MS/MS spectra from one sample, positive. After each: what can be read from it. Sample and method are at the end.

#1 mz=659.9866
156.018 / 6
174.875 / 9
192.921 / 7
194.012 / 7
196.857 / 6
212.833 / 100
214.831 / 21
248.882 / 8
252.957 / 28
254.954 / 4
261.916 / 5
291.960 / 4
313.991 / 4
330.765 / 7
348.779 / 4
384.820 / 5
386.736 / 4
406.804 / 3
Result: Reads as inorganic or metal-containing ion. Retention 0.2 min.

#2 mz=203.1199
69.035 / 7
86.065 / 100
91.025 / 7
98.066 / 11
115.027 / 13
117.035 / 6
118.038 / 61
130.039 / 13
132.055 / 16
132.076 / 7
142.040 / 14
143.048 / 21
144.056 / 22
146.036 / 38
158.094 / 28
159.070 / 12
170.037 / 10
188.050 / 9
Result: Formula: undetermined. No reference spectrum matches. Retention 0.5 min.

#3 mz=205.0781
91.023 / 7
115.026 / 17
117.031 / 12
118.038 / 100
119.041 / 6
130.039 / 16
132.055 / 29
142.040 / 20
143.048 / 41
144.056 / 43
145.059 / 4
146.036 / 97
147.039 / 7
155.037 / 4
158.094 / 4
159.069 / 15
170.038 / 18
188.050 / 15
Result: Formula: undetermined. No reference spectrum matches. Retention 0.6 min.

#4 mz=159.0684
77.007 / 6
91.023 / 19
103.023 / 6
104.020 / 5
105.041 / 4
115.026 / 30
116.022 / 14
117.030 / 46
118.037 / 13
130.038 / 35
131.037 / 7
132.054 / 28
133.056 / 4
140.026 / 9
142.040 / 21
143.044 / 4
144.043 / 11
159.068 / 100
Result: Losses from the precursor: C2H4 to 131.037. Formula: undetermined. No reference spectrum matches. Retention 0.7 min.

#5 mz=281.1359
70.031 / 4
72.047 / 6
91.023 / 17
105.040 / 3
116.043 / 9
119.022 / 26
120.054 / 11
136.050 / 100 C6H6N3O+
137.054 / 5
182.058 / 3
237.097 / 8
281.137 / 5 precursor
Result: Ion formula probably C11H17N6O3+. Retention 0.7 min.

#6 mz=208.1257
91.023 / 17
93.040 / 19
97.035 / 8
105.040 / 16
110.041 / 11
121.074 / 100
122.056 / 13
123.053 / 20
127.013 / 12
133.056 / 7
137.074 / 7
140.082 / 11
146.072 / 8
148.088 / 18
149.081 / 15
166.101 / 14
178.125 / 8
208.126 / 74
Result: Formula: undetermined. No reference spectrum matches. Retention 1.4 min.

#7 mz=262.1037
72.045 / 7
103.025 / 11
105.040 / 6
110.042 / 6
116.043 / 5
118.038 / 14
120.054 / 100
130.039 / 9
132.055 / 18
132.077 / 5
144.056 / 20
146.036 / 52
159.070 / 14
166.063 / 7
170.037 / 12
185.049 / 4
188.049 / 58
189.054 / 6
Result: Ion formula probably C10H12N7O2+. This scan alone may not settle the call. Some main peaks are unassigned, so the spectrum may be mixed. Retention 1.7 min.

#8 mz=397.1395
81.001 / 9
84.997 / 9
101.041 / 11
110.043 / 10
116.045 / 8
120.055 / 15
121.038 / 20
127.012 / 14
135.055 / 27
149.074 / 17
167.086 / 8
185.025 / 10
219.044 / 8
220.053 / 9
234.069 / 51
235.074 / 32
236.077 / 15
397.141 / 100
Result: Low-mass fragments fit 120.055 C6H6N3+. Tentative formulas, best first: C13H25N4O8S+ (88% of fragment height). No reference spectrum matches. Retention 1.9 min.

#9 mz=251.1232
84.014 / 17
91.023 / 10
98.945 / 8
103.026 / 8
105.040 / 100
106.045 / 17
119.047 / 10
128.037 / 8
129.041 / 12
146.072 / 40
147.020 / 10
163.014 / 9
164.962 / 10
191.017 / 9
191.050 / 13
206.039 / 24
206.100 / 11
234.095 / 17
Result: Losses from the precursor: NH3 to 234.095. Formula: undetermined. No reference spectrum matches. Retention 2.0 min.

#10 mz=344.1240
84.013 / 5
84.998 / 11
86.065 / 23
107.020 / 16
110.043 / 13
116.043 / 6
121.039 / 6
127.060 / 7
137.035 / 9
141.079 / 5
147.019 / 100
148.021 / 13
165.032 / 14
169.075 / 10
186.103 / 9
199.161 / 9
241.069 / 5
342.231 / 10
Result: Tentative formulas, best first: C15H20F2N3O2S+ (76% of fragment height). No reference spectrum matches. Retention 2.0 min.

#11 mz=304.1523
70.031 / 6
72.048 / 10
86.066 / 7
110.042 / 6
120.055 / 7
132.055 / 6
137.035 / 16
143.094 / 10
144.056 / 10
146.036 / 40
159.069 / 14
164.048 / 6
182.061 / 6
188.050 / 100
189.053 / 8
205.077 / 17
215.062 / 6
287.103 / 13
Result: Low-mass fragments fit 132.055 C7H6N3+, 120.055 C6H6N3+. Formula: undetermined. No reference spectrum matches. Retention 2.2 min.

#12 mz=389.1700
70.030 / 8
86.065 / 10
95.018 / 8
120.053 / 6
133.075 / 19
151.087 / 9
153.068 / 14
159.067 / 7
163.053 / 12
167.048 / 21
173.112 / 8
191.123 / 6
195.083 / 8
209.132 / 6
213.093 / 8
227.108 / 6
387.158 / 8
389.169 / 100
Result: Low-mass fragments fit 133.075 C8H9N2+. Formula: undetermined. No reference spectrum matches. Retention 2.2 min.

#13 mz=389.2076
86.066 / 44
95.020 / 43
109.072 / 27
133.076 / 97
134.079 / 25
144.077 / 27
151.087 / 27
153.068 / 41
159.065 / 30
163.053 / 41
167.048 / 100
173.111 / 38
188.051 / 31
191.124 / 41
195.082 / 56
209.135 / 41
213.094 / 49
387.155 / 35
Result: Low-mass fragments fit 151.087 C8H11N2O+, 133.076 C8H9N2+. Formula: undetermined. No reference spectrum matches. Retention 2.2 min.

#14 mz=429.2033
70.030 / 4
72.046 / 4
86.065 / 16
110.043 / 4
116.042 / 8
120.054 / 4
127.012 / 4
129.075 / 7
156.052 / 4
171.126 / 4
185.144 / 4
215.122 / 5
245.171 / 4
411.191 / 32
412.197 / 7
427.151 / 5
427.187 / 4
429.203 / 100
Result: Ion formula probably C23H29N2O6+. Retention 2.4 min.

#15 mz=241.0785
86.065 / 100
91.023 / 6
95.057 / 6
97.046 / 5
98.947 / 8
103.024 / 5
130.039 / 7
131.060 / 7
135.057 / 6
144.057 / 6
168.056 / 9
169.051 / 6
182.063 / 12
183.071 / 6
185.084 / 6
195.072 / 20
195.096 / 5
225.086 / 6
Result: Losses from the precursor: CH2O2 to 195.072. Low-mass fragments fit 131.060 C8H7N2+. Formula: undetermined. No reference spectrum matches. Retention 2.5 min.

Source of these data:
Sample origin: Bolbitius titubans
Acquired on: impact HD
Sample: material: mushroom fruiting body tissue; extract: methanol; setting: wild collected, mushroom festival, rural
Project: Mount Pisgah Mushrooms 2019 Samples
Repository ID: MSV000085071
